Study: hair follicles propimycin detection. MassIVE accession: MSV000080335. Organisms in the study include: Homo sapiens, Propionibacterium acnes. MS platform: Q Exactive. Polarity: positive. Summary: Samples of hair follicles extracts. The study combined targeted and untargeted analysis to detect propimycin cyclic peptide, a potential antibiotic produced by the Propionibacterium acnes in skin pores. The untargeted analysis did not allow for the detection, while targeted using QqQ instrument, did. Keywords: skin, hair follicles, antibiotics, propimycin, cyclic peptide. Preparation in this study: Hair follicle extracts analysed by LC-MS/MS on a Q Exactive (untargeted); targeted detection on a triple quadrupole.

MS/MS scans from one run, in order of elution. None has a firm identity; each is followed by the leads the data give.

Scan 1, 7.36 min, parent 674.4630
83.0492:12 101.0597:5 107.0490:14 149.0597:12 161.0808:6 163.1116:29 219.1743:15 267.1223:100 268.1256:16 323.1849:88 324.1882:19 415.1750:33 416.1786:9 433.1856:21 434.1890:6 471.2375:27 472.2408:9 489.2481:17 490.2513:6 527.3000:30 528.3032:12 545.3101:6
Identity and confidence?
[M+NH4]+ of C39H60O8, probably CC(C)(C)c1cc(CCC(=O)OCC(CO)(CO)COC(=O)CCc2cc(C(C)(C)C)c(O)c(C(C)(C)C)c2)cc(C(C)(C)C)c1O. Class: Benzene and substituted derivatives.
Peaks: 83.0492: C5H7O+; 101.0597: C5H9O2+; 107.0490: C7H7O+ hydroxybenzyl; 149.0597: C9H9O2+; 161.0808: C7H13O4+; 163.1116: C11H15O+; 219.1743: C15H23O+; 267.1223: C14H19O5+; 323.1849: C18H27O5+; 433.1856: C23H29O8+; 489.2481: C27H37O8+ (loss of C12H27N); 545.3101: C31H45O8+ (loss of C8H19N)
Candidates for C39H60O8 [M+NH4]+, with the chance of each: 0.76 CC(C)(C)c1cc(CCC(=O)OCC(CO)(CO)COC(=O)CCc2cc(C(C)(C)C)c(O)c(C(C)(C)C)c2)cc(C(C)(C)C)c1O; 0.24 something else

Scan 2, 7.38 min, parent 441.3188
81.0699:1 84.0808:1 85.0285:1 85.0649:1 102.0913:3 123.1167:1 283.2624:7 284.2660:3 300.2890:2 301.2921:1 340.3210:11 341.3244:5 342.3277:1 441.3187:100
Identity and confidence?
Small ions: 102.0913 C5H12NO+, 85.0649 C5H9O+, 85.0285 C4H5O2+, 84.0808 C5H10N+, 81.0699 C6H9+. No confident formula. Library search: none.

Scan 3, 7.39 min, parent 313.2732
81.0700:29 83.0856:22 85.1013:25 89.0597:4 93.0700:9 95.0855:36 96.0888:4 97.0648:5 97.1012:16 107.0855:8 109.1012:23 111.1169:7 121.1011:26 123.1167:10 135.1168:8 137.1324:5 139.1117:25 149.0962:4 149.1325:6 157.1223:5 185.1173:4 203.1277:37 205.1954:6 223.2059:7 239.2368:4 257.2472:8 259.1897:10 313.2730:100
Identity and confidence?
Ion formula C19H37O3+; adduct and structure open.
Peaks: 81.0700: C6H9+; 83.0856: C6H11+; 85.1013: C6H13+; 93.0700: C7H9+; 95.0855: C7H11+; 97.0648: C6H9O+; 97.1012: C7H13+; 107.0855: C8H11+; 109.1012: C8H13+; 111.1169: C8H15+; 137.1324: C10H17+ (loss of C9H20O3); 139.1117: C9H15O+ (loss of C10H22O2); 149.0962: C10H13O+ (loss of C9H24O2); 149.1325: C11H17+ (loss of C8H20O3); 157.1223: C9H17O2+ (loss of C10H20O); 185.1173: C10H17O3+ (loss of C9H20); 223.2059: C15H27O+ (loss of C4H10O2); 239.2368: C16H31O+ (loss of C3H6O2); 257.2472: C16H33O2+ (loss of C3H4O); 313.2730: C19H37O3+ precursor
